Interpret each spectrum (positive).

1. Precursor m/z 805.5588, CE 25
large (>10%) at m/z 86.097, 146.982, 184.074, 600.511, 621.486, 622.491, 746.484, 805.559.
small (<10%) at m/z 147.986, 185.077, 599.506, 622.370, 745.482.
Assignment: Lipid PC 38:7 (C46H78NO8P, [M+H]+); chains and positions are not fixed. What was isolated is the M+1 isotope of that ion. Confidence 0.92. It comes off at 501 s.

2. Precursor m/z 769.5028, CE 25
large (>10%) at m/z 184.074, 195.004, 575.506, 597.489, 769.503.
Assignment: Ion C40H75NaO10P+, likely [M+Na]+ of C40H75O10P; structure open. Likely class: Glycerophospholipids. Confidence 0.87. It comes off at 502 s.
Peak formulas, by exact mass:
- 184.074: C9H12O4+•
- 195.004: C3H9NaO6P+
- 769.503: C40H75NaO10P+ (precursor)

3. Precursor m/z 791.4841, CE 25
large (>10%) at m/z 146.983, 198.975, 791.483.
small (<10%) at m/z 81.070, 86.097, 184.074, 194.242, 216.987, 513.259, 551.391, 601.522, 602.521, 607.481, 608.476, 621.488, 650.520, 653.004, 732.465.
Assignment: By mass alone: 86.097 C5H12N+, 81.070 C6H9+. No formula scored well. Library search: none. It comes off at 503 s.

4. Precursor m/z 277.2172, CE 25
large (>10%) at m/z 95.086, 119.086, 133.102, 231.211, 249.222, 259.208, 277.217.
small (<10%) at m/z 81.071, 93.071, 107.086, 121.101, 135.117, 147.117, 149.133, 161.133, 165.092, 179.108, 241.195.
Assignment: Composition C18H29O2+; not identified further. Confidence 1.00. It comes off at 504 s.
Peak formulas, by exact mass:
- 81.071: C6H9+
- 93.071: C7H9+
- 95.086: C7H11+
- 107.086: C8H11+
- 119.086: C9H11+
- 121.101: C9H13+
- 133.102: C10H13+
- 135.117: C10H15+
- 147.117: C11H15+
- 149.133: C11H17+
- 165.092: C10H13O2+
- 179.108: C11H15O2+ (C7H14 lost)
- 259.208: C18H27O+ (H2O lost)
- 277.217: C18H29O2+ (precursor)

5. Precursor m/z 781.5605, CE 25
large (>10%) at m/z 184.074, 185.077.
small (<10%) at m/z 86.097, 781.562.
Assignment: Lipid PC 36:5 (C44H78NO8P, [M+H]+); chains and positions are not fixed. What was isolated is the M+1 isotope of that ion. Confidence 0.93. It comes off at 505 s.

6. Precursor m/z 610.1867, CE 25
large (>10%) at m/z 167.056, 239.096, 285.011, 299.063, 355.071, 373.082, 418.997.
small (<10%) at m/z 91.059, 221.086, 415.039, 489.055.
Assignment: Reads as siloxane background ion. Confidence 0.95. It comes off at 506 s.

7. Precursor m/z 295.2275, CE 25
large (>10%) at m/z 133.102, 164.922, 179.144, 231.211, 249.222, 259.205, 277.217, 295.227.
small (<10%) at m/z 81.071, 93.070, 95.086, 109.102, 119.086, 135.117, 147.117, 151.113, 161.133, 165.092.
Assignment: Losses from the precursor: H2O to 277.217, CH2O2 + H2O to 231.211. By mass alone: 151.113 C10H15O+, 133.102 C10H13+, 119.086 C9H11+, 109.102 C8H13+, 95.086 C7H11+, 93.070 C7H9+, 81.071 C6H9+. No formula scored well. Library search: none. It comes off at 506 s.

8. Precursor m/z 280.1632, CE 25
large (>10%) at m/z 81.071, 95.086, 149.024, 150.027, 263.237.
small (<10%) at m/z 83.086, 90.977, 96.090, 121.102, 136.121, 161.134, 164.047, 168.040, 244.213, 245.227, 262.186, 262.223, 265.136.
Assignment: Tentatively Butyl isobutyl phthalate, CCCCOC(=O)c1ccccc1C(=O)OCC(C)C or a related isomer (C16H22O4, [M+H]+). Likely class: Benzene and substituted derivatives. What was isolated is the M+1 isotope of that ion. Confidence 0.50. It comes off at 507 s.

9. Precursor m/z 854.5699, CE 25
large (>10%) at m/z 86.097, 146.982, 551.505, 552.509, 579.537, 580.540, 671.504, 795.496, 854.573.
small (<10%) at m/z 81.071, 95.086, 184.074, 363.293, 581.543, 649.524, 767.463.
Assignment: Tentative composition C48H82NNaO8P+. Likely class: Glycerophospholipids. Confidence 0.59. It comes off at 508 s.
Peak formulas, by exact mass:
- 86.097: C5H12N+
- 95.086: C7H11+
- 146.982: C2H5NaO4P+
- 551.505: C33H68NaO4+
- 579.537: C35H72NaO4+
- 671.504: C36H73NaO7P+
- 854.573: C48H82NNaO8P+ (precursor)

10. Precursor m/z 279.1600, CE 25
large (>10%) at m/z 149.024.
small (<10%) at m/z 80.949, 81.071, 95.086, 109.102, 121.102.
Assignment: Ion C16H23O4+, likely [M+H]+ of C16H22O4; structure open. Likely class: Benzene and substituted derivatives. Confidence 0.95. It comes off at 509 s.
Peak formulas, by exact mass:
- 81.071: C6H9+
- 95.086: C7H11+
- 109.102: C8H13+
- 149.024: C8H5O3+
Structure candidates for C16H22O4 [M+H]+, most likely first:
- Dibutyl phthalate, CCCCOC(=O)c1ccccc1C(=O)OCCCC, p=0.30
- Diisobutyl phthalate, CC(C)COC(=O)c1ccccc1C(=O)OCC(C)C, p=0.08
- something else, p=0.62

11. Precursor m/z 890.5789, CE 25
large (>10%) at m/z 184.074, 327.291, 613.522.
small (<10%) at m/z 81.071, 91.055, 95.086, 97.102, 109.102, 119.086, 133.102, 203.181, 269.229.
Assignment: Composition C46H85NO13P+; not identified further. It comes off at 509 s.

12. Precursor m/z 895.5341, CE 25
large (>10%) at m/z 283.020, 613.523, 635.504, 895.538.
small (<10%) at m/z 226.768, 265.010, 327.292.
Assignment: Composition C46H81NaO13P+; not identified further. It comes off at 509 s.

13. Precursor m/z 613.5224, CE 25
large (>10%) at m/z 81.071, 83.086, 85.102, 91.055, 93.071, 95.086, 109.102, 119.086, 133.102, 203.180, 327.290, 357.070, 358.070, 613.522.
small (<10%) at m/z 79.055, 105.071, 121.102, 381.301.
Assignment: Composition C40H69O4+; not identified further. Likely class: Glycerolipids. Confidence 0.98. It comes off at 509 s.
Peak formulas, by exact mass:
- 79.055: C6H7+
- 81.071: C6H9+
- 83.086: C6H11+
- 85.102: C6H13+
- 91.055: C7H7+
- 93.071: C7H9+
- 95.086: C7H11+
- 105.071: C8H9+
- 109.102: C8H13+
- 119.086: C9H11+
- 121.102: C9H13+
- 133.102: C10H13+
- 203.180: C15H23+
- 613.522: C40H69O4+ (precursor)

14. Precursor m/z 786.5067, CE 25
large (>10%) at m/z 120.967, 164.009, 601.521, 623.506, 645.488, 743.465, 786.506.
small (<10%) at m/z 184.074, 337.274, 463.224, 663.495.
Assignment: Tentative composition C43H74NNaO8P+. It comes off at 512 s.

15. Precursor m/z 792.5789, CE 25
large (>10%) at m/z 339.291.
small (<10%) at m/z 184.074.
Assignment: Composition C42H83NO10P+; not identified further. It comes off at 512 s.

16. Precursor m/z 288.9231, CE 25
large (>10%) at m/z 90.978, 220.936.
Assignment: Reads as inorganic or metal-containing ion. Confidence 0.65. It comes off at 512 s.

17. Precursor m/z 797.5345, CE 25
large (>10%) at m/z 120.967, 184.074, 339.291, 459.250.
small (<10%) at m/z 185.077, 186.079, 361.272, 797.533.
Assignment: Tentative composition C42H79NaO10P+. It comes off at 513 s.

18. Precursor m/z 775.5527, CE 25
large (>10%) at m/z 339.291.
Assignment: Tentative composition C42H80O10P+. It comes off at 513 s.

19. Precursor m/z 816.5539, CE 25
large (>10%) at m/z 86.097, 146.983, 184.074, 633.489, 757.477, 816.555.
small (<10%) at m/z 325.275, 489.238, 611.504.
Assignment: Ion C45H80NNaO8P+, likely [M+Na]+ of C45H80NO8P; structure open. Likely class: Glycerophospholipids. Confidence 0.83. It comes off at 514 s.
Peak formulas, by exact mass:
- 86.097: C5H12N+
- 146.983: C2H5NaO4P+
- 325.275: C18H38NaO3+
- 816.555: C45H80NNaO8P+ (precursor)

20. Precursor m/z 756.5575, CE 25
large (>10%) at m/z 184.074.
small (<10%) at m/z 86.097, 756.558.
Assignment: Ion C42H79NO8P+, likely [M+H]+ of C42H78NO8P; structure open. Likely class: Glycerophospholipids. Confidence 0.93. It comes off at 514 s.
Peak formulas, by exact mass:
- 86.097: C5H12N+
- 184.074: C5H15NO4P+
- 756.558: C42H79NO8P+ (precursor)

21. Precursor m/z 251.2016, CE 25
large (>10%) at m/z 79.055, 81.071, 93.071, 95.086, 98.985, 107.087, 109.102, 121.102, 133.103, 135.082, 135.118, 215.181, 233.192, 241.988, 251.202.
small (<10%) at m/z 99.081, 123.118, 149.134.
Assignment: Composition C16H27O2+; not identified further. Confidence 1.00. It comes off at 515 s.
Peak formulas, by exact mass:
- 79.055: C6H7+
- 81.071: C6H9+
- 93.071: C7H9+
- 95.086: C7H11+
- 99.081: C6H11O+
- 107.087: C8H11+
- 109.102: C8H13+
- 121.102: C9H13+
- 123.118: C9H15+
- 133.103: C10H13+
- 135.082: C9H11O+
- 135.118: C10H15+
- 149.134: C11H17+
- 215.181: C16H23+ (2 H2O lost)
- 233.192: C16H25O+ (H2O lost)
- 251.202: C16H27O2+ (precursor)

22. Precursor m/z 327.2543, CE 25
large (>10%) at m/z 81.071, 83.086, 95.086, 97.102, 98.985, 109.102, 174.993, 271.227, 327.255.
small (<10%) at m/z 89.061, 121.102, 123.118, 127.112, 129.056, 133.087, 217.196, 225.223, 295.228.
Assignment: Composition C19H35O4+; not identified further. This scan alone may not settle the call. It comes off at 515 s.

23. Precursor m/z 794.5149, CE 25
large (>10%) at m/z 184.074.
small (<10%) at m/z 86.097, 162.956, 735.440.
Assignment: Likely the lipid PC 34:3 (C42H78NO8P, [M+K]+). This ion alone may not settle the call. Confidence 0.80. The spectrum may be mixed. It comes off at 515 s.
Peak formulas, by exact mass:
- 86.097: C5H12N+
- 735.440: C39H69KO8P+ (C3H9N lost)

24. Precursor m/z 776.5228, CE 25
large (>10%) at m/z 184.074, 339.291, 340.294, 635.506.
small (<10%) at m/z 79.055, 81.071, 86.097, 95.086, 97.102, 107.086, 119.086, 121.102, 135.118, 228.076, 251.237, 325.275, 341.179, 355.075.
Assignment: Composition C44H75NO8P+; not identified further. It comes off at 515 s.

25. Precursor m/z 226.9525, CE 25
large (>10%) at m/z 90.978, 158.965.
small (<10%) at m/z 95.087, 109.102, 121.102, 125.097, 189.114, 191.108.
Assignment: Reads as salt cluster ion (C3HO4F3Na3+). Confidence 0.97. The spectrum may be mixed. It comes off at 516 s.

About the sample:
Organism or sample type: Mus musculus
Mass spectrometer: Thermo Q Exactive Plus Orbitrap
Genotype: wild type
Time: 16 weeks
Material: liver
Treatment: high-fat diet
Method: positive mode, reversed phase C18
Sample: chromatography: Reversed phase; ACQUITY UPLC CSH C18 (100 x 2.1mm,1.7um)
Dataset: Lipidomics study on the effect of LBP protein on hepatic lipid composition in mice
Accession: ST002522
